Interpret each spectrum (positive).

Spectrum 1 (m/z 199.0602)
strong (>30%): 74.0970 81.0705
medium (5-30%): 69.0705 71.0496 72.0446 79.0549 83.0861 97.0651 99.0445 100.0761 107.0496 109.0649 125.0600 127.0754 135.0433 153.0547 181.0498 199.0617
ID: The ion is C9H11O5+. Estimated probability 0.99. Observed at 14.3 min.
Assigned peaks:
m/z 199.0617 C9H11O5+ (precursor)
m/z 181.0498 C9H9O4+ (H2O lost)
m/z 153.0547 C8H9O3+ (CH2O2 lost)
m/z 127.0754 C7H11O2+ (C2O3 lost)
m/z 125.0600 C7H9O2+ (C2H2O3 lost)
m/z 109.0649 C7H9O+ (C2H2O4 lost)
m/z 107.0496 C7H7O+ (C2H4O4 lost)
m/z 99.0445 C5H7O2+ (C4H4O3 lost)
m/z 97.0651 C6H9O+ (C3H2O4 lost)
m/z 83.0861 C6H11+ (C3O5 lost)
m/z 81.0705 C6H9+ (C3H2O5 lost)
m/z 79.0549 C6H7+ (C3H4O5 lost)
m/z 71.0496 C4H7O+ (C5H4O4 lost)
m/z 69.0705 C5H9+ (C4H2O5 lost)

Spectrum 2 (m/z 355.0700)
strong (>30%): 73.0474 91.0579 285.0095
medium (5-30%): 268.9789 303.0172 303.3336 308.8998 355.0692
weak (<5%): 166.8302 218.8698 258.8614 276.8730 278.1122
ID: Reads as siloxane background ion. Estimated probability 0.95. Observed at 14.1 min.

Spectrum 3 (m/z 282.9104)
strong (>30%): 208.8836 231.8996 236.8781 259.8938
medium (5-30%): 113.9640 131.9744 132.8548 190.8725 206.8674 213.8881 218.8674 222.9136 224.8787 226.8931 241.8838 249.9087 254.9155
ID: Reads as inorganic or metal-containing ion. Estimated probability 0.80. Observed at 14.0 min.

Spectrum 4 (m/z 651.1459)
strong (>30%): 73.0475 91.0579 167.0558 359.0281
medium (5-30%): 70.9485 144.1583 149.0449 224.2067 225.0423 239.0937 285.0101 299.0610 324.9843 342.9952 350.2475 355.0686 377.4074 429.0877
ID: Reads as siloxane background ion. Estimated probability 0.95. Observed at 14.2 min.

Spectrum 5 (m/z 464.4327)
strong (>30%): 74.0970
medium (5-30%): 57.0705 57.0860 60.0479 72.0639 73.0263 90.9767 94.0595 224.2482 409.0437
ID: By mass alone: 74.0970 C4H12N+, 57.0705 C4H9+. Observed at 13.9 min.

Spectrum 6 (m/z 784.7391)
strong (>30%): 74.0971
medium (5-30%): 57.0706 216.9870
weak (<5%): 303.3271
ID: Ion formula probably C48H98NO6+. Estimated probability 0.89. Observed at 12.6 min.
Assigned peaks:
m/z 74.0971 C4H12N+
m/z 57.0706 C4H9+

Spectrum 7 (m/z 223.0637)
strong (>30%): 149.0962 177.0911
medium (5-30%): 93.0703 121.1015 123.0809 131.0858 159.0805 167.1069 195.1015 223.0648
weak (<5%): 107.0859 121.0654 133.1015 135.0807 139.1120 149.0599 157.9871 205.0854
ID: By mass alone: 159.0805 C11H11O+, 131.0858 C10H11+, 93.0703 C7H9+. Observed at 14.0 min.

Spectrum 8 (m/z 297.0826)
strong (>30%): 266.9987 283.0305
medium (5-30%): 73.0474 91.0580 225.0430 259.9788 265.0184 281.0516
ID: Reads as iron adduct ion (FeC10H25O4S+). Estimated probability 0.68. Observed at 14.1 min.

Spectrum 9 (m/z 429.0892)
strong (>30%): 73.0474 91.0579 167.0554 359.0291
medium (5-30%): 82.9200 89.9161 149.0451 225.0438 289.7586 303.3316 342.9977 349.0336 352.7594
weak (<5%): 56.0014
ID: Reads as siloxane background ion. Estimated probability 0.95. Observed at 14.5 min.

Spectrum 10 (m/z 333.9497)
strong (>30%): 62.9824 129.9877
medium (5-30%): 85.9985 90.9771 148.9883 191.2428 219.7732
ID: Reads as inorganic or metal-containing ion. Estimated probability 0.80. Observed at 12.8 min.

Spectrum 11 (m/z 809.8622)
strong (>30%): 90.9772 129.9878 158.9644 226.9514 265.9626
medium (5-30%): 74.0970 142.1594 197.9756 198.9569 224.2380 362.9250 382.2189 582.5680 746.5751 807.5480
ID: By mass alone: 142.1594 C9H20N+, 74.0970 C4H12N+. Observed at 13.9 min.

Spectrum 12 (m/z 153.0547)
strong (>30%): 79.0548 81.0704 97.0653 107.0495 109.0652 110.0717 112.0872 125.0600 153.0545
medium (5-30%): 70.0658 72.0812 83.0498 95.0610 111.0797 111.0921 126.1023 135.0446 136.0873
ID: Neutral losses: CO to 125.0600, CO2 to 109.0652, CH2O2 to 107.0495, C2H2O3 to 79.0548. By mass alone: 125.0600 C7H9O2+, 109.0652 C7H9O+, 107.0495 C7H7O+, 97.0653 C6H9O+, 95.0610 C5H7N2+, 83.0498 C5H7O+, 81.0704 C6H9+, 79.0548 C6H7+. Observed at 14.4 min.

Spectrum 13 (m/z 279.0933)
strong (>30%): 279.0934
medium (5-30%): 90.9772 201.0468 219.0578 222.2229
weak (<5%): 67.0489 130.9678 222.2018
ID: The ion is C18H16OP+. Observed at 13.9 min.

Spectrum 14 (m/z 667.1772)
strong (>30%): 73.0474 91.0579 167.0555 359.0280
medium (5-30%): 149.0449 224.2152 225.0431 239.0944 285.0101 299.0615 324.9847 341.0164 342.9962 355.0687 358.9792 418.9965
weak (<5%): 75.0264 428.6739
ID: Reads as siloxane background ion. Estimated probability 0.95. Observed at 14.2 min.

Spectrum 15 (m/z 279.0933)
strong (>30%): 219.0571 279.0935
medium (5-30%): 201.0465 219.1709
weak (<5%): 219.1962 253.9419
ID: Ion formula probably C18H16OP+. A better scan would help confirm this. Observed at 12.5 min.

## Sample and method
Instrument: Q Exactive
Sample: method: LC-MS/MS positive mode, Q Exactive; run type: blank
Data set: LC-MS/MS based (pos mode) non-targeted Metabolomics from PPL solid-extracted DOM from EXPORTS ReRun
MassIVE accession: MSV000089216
